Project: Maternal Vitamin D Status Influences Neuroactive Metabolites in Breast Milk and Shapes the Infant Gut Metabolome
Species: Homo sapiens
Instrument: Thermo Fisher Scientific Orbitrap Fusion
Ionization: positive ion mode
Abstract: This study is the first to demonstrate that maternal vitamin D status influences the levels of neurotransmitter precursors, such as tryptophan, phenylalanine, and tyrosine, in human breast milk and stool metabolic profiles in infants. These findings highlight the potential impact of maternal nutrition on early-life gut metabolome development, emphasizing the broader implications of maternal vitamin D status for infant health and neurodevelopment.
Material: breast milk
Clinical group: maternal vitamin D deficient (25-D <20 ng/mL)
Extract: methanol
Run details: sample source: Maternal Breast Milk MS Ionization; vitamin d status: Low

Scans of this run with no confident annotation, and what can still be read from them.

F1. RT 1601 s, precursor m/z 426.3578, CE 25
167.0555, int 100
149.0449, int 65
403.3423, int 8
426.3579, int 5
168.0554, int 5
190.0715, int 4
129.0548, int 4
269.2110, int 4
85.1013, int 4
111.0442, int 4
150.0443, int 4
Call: Likely siloxane background ion. Estimated probability 0.95.

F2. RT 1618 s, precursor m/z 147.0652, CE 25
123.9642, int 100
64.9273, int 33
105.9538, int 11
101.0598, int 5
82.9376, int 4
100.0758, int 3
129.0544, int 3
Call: Composition C6H11O4+; not identified further. Much of the strong signal is not assigned to this ion.

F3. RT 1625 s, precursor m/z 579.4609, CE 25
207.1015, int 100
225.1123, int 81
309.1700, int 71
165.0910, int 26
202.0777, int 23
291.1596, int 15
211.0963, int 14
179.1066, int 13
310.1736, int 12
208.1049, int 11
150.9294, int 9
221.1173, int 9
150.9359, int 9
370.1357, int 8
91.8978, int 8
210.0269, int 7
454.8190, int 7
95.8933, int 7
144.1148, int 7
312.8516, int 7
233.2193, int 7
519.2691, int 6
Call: Tentative composition C35H63O6+. Estimated probability 0.76.
Candidates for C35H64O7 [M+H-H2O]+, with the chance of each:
- Annonacin, CCCCCCCCCCCCC(O)C1CCC(C(O)CCCCC(O)CCCCCC(O)CC2=CC(C)OC2=O)O1 0.13
- Goniothalamicin, CCCCCCCCCCCCCCC(O)C1CCC(C(O)CCC(O)CCCCCC(O)CC2=CC(C)OC2=O)O1 0.04
- something else 0.83
Peak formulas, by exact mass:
- m/z 309.1700 C17H25O5+
- m/z 291.1596 C17H23O4+
- m/z 225.1123 C12H17O4+
- m/z 221.1173 C13H17O3+
- m/z 211.0963 C11H15O4+
- m/z 207.1015 C12H15O3+
- m/z 179.1066 C11H15O2+
- m/z 165.0910 C10H13O2+

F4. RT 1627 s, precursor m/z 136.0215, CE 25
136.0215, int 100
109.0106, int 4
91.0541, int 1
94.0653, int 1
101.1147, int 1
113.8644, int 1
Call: Composition C7H6NS+; not identified further.

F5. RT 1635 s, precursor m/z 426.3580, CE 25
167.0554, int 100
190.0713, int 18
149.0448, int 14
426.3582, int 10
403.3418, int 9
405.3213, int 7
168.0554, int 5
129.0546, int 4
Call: Likely siloxane background ion. Estimated probability 0.95.

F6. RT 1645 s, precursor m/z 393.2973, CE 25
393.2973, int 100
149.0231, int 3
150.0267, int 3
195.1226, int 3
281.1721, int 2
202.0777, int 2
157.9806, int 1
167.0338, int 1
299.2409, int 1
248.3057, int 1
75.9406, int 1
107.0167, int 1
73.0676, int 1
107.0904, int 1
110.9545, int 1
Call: Tentative composition C22H42NaO4+.

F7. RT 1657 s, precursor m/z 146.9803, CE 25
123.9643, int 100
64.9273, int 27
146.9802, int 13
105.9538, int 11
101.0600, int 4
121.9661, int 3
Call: Likely inorganic or metal-containing ion. Estimated probability 0.80.

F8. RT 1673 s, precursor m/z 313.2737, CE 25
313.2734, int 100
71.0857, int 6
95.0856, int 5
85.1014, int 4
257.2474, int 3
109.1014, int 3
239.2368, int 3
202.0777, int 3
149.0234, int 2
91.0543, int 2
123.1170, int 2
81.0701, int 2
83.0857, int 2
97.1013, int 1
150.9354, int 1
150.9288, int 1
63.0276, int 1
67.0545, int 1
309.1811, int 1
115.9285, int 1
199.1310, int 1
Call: Probably MG 16:0, C19H38O4, as [M+H-H2O]+. Estimated probability 0.76.
Peak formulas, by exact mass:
- m/z 313.2734 C19H37O3+ precursor
- m/z 257.2474 C16H33O2+ loss of C3H4O
- m/z 239.2368 C16H31O+ loss of C3H6O2
- m/z 123.1170 C9H15+ loss of C10H22O3
- m/z 109.1014 C8H13+
- m/z 97.1013 C7H13+
- m/z 95.0856 C7H11+
- m/z 91.0543 C7H7+
- m/z 85.1014 C6H13+
- m/z 83.0857 C6H11+
- m/z 81.0701 C6H9+
- m/z 71.0857 C5H11+
- m/z 67.0545 C5H7+

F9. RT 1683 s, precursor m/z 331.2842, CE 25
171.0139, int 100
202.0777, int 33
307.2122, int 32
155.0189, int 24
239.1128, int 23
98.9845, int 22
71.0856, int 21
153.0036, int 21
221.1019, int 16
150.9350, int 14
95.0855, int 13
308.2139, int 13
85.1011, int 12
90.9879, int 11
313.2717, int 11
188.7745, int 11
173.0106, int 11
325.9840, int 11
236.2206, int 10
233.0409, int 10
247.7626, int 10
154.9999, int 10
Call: Composition C19H39O4+; not identified further. This scan alone may not settle the call. Much of the strong signal is not assigned to this ion.

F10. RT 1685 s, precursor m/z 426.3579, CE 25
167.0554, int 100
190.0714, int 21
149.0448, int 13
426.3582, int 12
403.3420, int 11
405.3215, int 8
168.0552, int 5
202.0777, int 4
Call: Likely siloxane background ion. Estimated probability 0.95.

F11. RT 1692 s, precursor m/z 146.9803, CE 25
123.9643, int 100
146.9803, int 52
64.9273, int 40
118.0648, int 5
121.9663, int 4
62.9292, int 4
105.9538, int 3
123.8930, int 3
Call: Likely inorganic or metal-containing ion. Estimated probability 0.80.

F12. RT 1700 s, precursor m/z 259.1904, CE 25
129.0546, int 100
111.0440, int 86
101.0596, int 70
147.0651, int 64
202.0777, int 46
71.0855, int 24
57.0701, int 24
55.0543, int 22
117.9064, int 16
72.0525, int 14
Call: [M+H]+ of C14H26O4; probably Mono(2-ethylhexyl) adipate, CCCCC(CC)COC(=O)CCCCC(=O)O or a near isomer. Likely class: Fatty Acyls. Estimated probability 0.81.
Candidates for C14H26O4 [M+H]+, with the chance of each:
- Mono(2-ethylhexyl) adipate, CCCCC(CC)COC(=O)CCCCC(=O)O 0.20
- Diisobutyl adipate, CC(C)COC(=O)CCCCC(=O)OCC(C)C 0.04
- something else 0.76
Peak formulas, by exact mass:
- m/z 147.0651 C6H11O4+ loss of C8H16
- m/z 129.0546 C6H9O3+ loss of C8H18O
- m/z 111.0440 C6H7O2+ loss of C8H20O2
- m/z 101.0596 C5H9O2+ loss of C9H18O2
- m/z 71.0855 C5H11+ loss of C9H16O4
- m/z 57.0701 C4H9+
- m/z 55.0543 C4H7+

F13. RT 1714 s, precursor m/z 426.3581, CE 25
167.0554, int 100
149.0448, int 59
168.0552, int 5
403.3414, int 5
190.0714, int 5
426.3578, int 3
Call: Likely siloxane background ion. Estimated probability 0.95.

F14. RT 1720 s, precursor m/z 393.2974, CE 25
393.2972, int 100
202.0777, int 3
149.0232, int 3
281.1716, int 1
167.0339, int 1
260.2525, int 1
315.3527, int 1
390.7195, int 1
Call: Composition C22H42NaO4+; not identified further. This scan alone may not settle the call.

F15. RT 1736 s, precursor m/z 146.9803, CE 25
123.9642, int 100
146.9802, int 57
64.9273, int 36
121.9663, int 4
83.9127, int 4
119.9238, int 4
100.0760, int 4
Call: Likely inorganic or metal-containing ion. Estimated probability 0.80.
